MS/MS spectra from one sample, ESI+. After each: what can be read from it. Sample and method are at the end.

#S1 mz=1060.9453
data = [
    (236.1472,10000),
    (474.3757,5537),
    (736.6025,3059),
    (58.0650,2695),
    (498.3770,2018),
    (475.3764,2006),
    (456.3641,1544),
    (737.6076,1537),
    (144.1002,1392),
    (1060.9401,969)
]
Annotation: Small ions: 58.0650 C3H8N+. Formula: undetermined. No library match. Elutes at 3.2 min.

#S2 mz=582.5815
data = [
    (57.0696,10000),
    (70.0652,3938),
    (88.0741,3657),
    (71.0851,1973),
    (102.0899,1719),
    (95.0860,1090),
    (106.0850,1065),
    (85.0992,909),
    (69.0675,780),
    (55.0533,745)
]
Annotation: Ranked ion formulas (unconfirmed): C37H76NO3+ (74% of fragment height). If right, neutral C37H75NO3, [M+H]+. If C37H76NO3+: fragments: 106.0850 C4H12NO2+, 102.0899 C5H12NO+, 95.0860 C7H11+, 88.0741 C4H10NO+, 71.0851 C5H11+, 70.0652 C4H8N+, 57.0696 C4H9+, 55.0533 C4H7+. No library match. Elutes at 3.4 min.

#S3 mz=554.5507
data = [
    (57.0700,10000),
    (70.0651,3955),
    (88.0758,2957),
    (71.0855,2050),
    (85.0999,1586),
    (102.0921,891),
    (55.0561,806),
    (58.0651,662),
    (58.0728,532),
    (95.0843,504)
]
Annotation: Tentative composition C35H72NO3+. Elutes at 3.5 min.
Annotated peaks: m/z 95.0843 C7H11+; m/z 85.0999 C6H13+; m/z 71.0855 C5H11+; m/z 57.0700 C4H9+

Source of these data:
Organism or sample type: Antarctic bacteria
Mass spectrometer: Agilent QTOF
Preparation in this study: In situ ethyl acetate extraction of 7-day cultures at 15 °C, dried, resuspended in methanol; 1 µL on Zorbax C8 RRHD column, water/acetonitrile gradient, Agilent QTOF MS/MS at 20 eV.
Sample: medium: ES
Title: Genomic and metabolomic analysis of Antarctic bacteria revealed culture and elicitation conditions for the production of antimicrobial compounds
Tags: Metabolome, Antarctic, Bacteria
Accession: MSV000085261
